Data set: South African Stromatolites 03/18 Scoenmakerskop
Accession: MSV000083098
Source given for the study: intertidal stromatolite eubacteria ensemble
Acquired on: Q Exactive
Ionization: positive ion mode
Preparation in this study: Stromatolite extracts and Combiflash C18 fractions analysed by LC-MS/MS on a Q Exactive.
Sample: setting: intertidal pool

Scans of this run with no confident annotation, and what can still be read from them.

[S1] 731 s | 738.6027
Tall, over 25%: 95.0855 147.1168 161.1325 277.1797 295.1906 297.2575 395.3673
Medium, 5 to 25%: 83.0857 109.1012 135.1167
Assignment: Ranked ion formulas (unconfirmed): C47H80NO5+, score 0.55. Top candidate: [M+NH4]+ of C47H76O5. If C47H80NO5+: peaks explained: 395.3673 C29H47+, 297.2575 C22H33+, 295.1906 C17H27O4+, 277.1797 C17H25O3+, 161.1325 C12H17+, 147.1168 C11H15+, 135.1167 C10H15+, 109.1012 C8H13+, 95.0855 C7H11+, 83.0857 C6H11+.

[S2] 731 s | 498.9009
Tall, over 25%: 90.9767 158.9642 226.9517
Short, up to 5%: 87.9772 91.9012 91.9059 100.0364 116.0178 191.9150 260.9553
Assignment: Probably not a sample metabolite as such: salt cluster ion, C7H3O10F6Na6+.

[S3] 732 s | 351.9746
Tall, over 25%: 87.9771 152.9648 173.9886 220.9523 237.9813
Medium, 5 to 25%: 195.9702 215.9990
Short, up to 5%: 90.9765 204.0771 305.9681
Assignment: Reads as inorganic or metal-containing ion.

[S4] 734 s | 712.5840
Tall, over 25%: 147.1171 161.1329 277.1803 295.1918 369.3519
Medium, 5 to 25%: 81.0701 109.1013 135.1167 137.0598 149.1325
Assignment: Small ions: 161.1329 C12H17+, 149.1325 C11H17+, 147.1171 C11H15+, 137.0598 C8H9O2+, 135.1167 C10H15+, 109.1013 C8H13+, 81.0701 C6H9+.

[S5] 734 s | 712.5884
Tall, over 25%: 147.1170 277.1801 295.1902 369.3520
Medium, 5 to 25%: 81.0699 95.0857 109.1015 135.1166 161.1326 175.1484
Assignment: Ranked ion formulas (unconfirmed): C45H78NO5+, score 0.87. Top candidate: [M+NH4]+ of C45H74O5. If C45H78NO5+: main product ions: 369.3520 C27H45+, 295.1902 C17H27O4+, 277.1801 C17H25O3+, 175.1484 C13H19+, 161.1326 C12H17+, 147.1170 C11H15+, 135.1166 C10H15+, 109.1015 C8H13+, 95.0857 C7H11+, 81.0699 C6H9+.

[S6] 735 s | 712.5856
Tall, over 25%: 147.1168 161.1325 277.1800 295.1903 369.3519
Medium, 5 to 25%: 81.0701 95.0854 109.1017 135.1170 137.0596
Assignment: Small ions: 161.1325 C12H17+, 147.1168 C11H15+, 135.1170 C10H15+, 109.1017 C8H13+, 95.0854 C7H11+, 81.0701 C6H9+. Ranked ion formulas (unconfirmed): C38H83NO8P+, score 0.16.

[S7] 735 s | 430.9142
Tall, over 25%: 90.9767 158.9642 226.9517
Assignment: Probably not a sample metabolite as such: salt cluster ion, C6H6O12Na7+.

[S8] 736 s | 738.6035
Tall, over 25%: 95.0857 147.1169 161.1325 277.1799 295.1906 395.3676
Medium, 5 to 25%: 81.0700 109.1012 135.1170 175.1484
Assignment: Ranked ion formulas (unconfirmed): C47H80NO5+, score 0.86. Top candidate: [M+NH4]+ of C47H76O5. If C47H80NO5+: fragments: 395.3676 C29H47+, 295.1906 C17H27O4+, 277.1799 C17H25O3+, 175.1484 C13H19+, 161.1325 C12H17+, 147.1169 C11H15+, 135.1170 C10H15+, 109.1012 C8H13+, 95.0857 C7H11+, 81.0700 C6H9+.

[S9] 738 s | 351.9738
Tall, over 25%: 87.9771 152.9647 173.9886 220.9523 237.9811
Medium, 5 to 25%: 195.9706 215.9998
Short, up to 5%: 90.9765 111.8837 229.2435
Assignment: Reads as inorganic or metal-containing ion.

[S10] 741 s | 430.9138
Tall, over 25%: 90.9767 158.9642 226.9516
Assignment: Probably not a sample metabolite as such: salt cluster ion, C6H6O12Na7+.

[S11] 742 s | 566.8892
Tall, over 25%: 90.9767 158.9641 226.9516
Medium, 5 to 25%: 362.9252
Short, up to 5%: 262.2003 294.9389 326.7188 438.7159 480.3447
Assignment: Reads as inorganic or metal-containing ion.

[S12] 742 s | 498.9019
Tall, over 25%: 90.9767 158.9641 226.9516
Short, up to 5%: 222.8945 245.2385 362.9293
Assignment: Probably not a sample metabolite as such: salt cluster ion, C7H3O10F6Na6+.

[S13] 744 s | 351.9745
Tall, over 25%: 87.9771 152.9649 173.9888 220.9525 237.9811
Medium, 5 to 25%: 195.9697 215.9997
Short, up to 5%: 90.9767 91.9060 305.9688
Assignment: Reads as inorganic or metal-containing ion.

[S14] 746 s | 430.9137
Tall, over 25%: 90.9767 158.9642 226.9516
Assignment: Probably not a sample metabolite as such: salt cluster ion, C6H6O12Na7+.

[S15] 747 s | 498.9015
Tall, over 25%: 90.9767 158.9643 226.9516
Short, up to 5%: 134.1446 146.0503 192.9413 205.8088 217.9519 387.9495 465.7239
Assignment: Probably not a sample metabolite as such: salt cluster ion, C7H3O10F6Na6+.

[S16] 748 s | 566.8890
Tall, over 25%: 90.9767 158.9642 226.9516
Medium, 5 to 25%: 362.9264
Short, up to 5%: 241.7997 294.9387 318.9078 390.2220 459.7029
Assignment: Reads as inorganic or metal-containing ion.

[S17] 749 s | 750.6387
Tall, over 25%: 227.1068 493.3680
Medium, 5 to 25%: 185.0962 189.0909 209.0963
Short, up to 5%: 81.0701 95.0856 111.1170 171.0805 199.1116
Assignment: Ranked ion formulas (unconfirmed): C49H84NO4+, score 0.23.

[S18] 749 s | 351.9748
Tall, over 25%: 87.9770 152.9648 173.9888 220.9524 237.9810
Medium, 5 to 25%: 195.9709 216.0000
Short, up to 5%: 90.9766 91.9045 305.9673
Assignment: Reads as inorganic or metal-containing ion.

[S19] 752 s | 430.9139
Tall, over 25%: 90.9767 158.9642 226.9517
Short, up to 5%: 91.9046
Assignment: Probably not a sample metabolite as such: salt cluster ion, C6H6O12Na7+.

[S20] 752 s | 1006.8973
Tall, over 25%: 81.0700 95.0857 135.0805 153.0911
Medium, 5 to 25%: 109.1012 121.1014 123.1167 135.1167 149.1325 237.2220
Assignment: Small ions: 153.0911 C9H13O2+, 149.1325 C11H17+, 135.1167 C10H15+, 135.0805 C9H11O+, 123.1167 C9H15+, 121.1014 C9H13+, 109.1012 C8H13+, 95.0857 C7H11+, 81.0700 C6H9+.

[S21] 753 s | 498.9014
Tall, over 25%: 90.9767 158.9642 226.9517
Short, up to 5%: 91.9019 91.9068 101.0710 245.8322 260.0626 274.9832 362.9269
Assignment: Probably not a sample metabolite as such: salt cluster ion, C7H3O10F6Na6+.

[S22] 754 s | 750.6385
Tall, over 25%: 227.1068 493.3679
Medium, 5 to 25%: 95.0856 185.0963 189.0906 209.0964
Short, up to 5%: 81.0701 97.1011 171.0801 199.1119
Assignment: Small ions: 95.0856 C7H11+. Ranked ion formulas (unconfirmed): C49H84NO4+, score 0.26.

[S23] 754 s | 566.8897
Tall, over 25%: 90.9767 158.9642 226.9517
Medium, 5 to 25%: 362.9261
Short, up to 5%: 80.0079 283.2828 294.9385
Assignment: Reads as inorganic or metal-containing ion.

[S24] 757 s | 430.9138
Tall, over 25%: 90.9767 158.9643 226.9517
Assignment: Probably not a sample metabolite as such: salt cluster ion, C6H6O12Na7+.

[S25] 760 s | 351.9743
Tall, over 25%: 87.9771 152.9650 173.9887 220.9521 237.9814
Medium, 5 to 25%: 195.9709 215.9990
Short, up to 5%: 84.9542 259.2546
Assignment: Reads as inorganic or metal-containing ion.

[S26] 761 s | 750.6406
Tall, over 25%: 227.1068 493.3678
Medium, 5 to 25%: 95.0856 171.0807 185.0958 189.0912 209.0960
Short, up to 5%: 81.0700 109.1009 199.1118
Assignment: Best ion formula, uncertain: C49H84NO4+. This ion alone may not settle the call.
Fragment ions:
- 493.3678 = C33H49O3+
- 227.1068 = C15H15O2+
- 209.0960 = C15H13O+
- 199.1118 = C14H15O+
- 189.0912 = C12H13O2+
- 185.0958 = C13H13O+
- 171.0807 = C12H11O+
- 109.1009 = C8H13+
- 95.0856 = C7H11+

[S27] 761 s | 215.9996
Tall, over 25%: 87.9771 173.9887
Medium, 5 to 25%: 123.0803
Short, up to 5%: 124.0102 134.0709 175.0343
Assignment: Precursor loses C2H2O to 173.9887.

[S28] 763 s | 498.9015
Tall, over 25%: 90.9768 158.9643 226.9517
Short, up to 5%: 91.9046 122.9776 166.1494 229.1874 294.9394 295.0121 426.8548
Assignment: Probably not a sample metabolite as such: salt cluster ion, C7H3O10F6Na6+.

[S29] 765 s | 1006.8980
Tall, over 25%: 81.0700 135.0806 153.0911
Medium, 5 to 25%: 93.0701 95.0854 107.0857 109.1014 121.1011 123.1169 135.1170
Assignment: Small ions: 153.0911 C9H13O2+, 135.1170 C10H15+, 135.0806 C9H11O+, 123.1169 C9H15+, 121.1011 C9H13+, 109.1014 C8H13+, 107.0857 C8H11+, 95.0854 C7H11+, 93.0701 C7H9+, 81.0700 C6H9+.

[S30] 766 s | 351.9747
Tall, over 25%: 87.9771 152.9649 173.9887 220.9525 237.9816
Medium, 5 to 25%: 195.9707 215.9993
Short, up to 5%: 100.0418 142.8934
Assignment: Reads as inorganic or metal-containing ion.

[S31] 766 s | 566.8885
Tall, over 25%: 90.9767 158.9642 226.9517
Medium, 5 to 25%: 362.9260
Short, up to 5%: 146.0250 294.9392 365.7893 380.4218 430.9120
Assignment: Reads as inorganic or metal-containing ion.

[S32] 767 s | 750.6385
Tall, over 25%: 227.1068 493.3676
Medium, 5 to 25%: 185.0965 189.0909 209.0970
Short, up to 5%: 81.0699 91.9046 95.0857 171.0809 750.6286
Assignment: Ranked ion formulas (unconfirmed): C49H84NO4+, score 0.22.

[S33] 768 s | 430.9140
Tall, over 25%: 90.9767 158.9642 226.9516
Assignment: Probably not a sample metabolite as such: salt cluster ion, C6H6O12Na7+.

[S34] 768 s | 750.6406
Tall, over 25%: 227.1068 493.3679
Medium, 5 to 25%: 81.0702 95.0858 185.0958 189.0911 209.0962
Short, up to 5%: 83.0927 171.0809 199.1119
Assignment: Ranked ion formulas (unconfirmed): C49H84NO4+, score 0.87. If C49H84NO4+: fragments: 493.3679 C33H49O3+, 227.1068 C15H15O2+, 209.0962 C15H13O+, 199.1119 C14H15O+, 189.0911 C12H13O2+, 185.0958 C13H13O+, 95.0858 C7H11+, 81.0702 C6H9+.
